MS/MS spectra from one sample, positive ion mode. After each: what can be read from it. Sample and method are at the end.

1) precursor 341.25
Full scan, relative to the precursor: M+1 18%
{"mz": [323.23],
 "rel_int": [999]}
Ion formula probably C23H33O2+. This spectrum alone may not be enough to confirm it. It comes off at 64.9 min. Collision energy 35.

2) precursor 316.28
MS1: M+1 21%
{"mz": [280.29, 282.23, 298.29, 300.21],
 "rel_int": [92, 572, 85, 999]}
Ion formula probably C18H38NO3+. This spectrum alone may not be enough to confirm it. It comes off at 65.0 min. Collision energy 35.

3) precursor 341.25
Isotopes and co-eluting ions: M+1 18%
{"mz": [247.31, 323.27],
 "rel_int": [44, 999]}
Ion formula probably C23H33O2+. This spectrum alone may not be enough to confirm it. It comes off at 65.0 min. Collision energy 35.

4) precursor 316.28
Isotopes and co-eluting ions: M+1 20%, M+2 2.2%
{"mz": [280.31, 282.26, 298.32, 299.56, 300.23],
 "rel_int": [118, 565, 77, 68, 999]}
Ion formula probably C18H38NO3+. This spectrum alone may not be enough to confirm it. It comes off at 65.0 min. Collision energy 35.

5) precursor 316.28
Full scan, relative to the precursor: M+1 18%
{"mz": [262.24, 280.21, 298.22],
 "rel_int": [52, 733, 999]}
Ion formula probably C18H38NO3+. This spectrum alone may not be enough to confirm it. It comes off at 65.2 min. Collision energy 35.

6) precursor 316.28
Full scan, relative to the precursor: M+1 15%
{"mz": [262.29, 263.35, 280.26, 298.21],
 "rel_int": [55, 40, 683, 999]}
Ion formula probably C18H38NO3+. This spectrum alone may not be enough to confirm it. It comes off at 65.3 min. Collision energy 35.

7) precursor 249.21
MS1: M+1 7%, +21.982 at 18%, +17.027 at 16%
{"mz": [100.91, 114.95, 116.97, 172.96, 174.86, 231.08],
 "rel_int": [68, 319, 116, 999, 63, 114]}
Ion formula probably C13H29O4+. This spectrum alone may not be enough to confirm it. It comes off at 65.3 min. Collision energy 35.

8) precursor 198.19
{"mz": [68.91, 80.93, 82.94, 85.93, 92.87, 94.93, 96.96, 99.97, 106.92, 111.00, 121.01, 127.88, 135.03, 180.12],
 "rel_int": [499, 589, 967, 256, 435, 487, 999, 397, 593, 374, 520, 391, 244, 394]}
Ion formula probably C12H24NO+. This spectrum alone may not be enough to confirm it. It comes off at 65.3 min. Collision energy 35.

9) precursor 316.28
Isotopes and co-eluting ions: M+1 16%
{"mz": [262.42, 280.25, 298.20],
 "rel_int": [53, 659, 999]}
Ion formula probably C18H38NO3+. This spectrum alone may not be enough to confirm it. It comes off at 65.4 min. Collision energy 35.

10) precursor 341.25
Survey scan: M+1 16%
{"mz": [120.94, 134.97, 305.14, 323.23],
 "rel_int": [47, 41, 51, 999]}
Ion formula probably C23H33O2+. This spectrum alone may not be enough to confirm it. It comes off at 65.6 min. Collision energy 35.

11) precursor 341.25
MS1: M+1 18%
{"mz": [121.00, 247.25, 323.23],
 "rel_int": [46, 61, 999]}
Ion formula probably C23H33O2+. This spectrum alone may not be enough to confirm it. It comes off at 65.7 min. Collision energy 35.

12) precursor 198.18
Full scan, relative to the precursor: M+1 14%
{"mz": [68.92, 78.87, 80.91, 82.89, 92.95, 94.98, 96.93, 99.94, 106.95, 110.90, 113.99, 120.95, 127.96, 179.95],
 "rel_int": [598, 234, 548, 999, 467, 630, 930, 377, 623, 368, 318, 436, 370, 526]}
Ion formula probably C12H24NO+. This spectrum alone may not be enough to confirm it. It comes off at 65.7 min. Collision energy 35.

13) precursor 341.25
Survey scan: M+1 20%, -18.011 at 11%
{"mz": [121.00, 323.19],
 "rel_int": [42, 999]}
Ion formula probably C23H33O2+. This spectrum alone may not be enough to confirm it. It comes off at 65.7 min. Collision energy 35.

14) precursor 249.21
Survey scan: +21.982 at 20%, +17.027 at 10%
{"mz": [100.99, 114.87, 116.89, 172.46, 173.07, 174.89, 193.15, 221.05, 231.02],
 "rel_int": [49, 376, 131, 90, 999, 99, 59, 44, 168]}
Ion formula probably C13H29O4+. This spectrum alone may not be enough to confirm it. It comes off at 65.8 min. Collision energy 35.

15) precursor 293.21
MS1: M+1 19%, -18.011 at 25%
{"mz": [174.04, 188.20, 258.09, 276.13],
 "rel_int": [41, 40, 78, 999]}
Ion formula probably C18H29O3+. This spectrum alone may not be enough to confirm it. It comes off at 65.8 min. Collision energy 35.

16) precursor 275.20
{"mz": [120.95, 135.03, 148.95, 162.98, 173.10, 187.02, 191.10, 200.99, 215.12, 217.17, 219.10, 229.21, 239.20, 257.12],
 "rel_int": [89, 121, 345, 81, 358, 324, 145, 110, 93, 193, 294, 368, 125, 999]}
Ion formula probably C18H27O2+. This spectrum alone may not be enough to confirm it. It comes off at 65.9 min. Collision energy 35.

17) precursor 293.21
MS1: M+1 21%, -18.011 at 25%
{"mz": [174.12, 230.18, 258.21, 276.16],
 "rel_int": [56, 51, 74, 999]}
Ion formula probably C18H29O3+. This spectrum alone may not be enough to confirm it. It comes off at 65.9 min. Collision energy 35.

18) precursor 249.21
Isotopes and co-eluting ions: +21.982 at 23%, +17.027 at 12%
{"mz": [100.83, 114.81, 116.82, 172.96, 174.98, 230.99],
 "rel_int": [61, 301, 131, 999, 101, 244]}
Ion formula probably C13H29O4+. This spectrum alone may not be enough to confirm it. It comes off at 65.9 min. Collision energy 35.

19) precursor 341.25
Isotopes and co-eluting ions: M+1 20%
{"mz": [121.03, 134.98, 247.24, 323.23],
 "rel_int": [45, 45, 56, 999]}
Ion formula probably C23H33O2+. This spectrum alone may not be enough to confirm it. It comes off at 66.2 min. Collision energy 35.

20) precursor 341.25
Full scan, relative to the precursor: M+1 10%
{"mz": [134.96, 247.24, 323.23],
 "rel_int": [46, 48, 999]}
Ion formula probably C23H33O2+. This spectrum alone may not be enough to confirm it. It comes off at 66.2 min. Collision energy 35.

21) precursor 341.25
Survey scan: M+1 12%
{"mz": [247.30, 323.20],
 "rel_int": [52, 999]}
Ion formula probably C23H33O2+. This spectrum alone may not be enough to confirm it. It comes off at 66.3 min. Collision energy 35.

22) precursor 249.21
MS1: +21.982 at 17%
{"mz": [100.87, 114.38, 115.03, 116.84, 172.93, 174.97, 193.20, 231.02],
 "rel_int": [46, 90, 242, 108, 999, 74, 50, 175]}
Ion formula probably C13H29O4+. This spectrum alone may not be enough to confirm it. It comes off at 66.4 min. Collision energy 35.

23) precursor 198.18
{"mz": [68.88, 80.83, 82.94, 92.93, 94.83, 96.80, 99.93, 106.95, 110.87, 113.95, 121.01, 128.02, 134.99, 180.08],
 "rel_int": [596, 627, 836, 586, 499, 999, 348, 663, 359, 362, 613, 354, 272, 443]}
Ion formula probably C12H24NO+. This spectrum alone may not be enough to confirm it. It comes off at 66.4 min. Collision energy 35.

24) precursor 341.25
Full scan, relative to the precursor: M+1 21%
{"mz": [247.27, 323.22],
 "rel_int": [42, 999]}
Ion formula probably C23H33O2+. This spectrum alone may not be enough to confirm it. It comes off at 66.7 min. Collision energy 35.

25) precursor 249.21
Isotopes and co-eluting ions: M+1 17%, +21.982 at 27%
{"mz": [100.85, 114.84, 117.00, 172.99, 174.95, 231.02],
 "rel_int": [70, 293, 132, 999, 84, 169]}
Ion formula probably C13H29O4+. This spectrum alone may not be enough to confirm it. It comes off at 66.7 min. Collision energy 35.

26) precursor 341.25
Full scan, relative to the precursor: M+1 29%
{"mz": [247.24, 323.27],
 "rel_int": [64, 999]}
Ion formula probably C23H33O2+. This spectrum alone may not be enough to confirm it. It comes off at 66.8 min. Collision energy 35.

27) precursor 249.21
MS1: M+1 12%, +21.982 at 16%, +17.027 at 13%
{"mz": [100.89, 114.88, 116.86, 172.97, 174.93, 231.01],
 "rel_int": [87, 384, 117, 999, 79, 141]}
Ion formula probably C13H29O4+. This spectrum alone may not be enough to confirm it. It comes off at 66.8 min. Collision energy 35.

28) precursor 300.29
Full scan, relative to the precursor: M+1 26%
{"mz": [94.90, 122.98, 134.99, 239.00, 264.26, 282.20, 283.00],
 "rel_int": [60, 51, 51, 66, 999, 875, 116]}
Ion formula probably C18H38NO2+. This spectrum alone may not be enough to confirm it. It comes off at 66.9 min. Collision energy 35.

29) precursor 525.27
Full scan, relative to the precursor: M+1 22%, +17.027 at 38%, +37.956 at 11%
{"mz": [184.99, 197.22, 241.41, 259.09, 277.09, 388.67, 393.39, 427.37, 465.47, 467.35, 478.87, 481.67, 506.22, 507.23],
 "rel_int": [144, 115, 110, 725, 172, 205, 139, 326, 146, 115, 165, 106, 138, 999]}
Ion formula probably C23H37N6O8+. This spectrum alone may not be enough to confirm it. It comes off at 67.1 min. Collision energy 35.

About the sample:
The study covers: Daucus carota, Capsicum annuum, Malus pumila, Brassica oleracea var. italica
Instrument: LTQ-FT (Thermo Fisher Scientific)
Run details: organism: Brassica rapa var. pekinensis; tissue: shoot; isolate: KDRI2022_SE62_KP005
Project: LC-MS analysis of 15 vegetables and fruits
Repository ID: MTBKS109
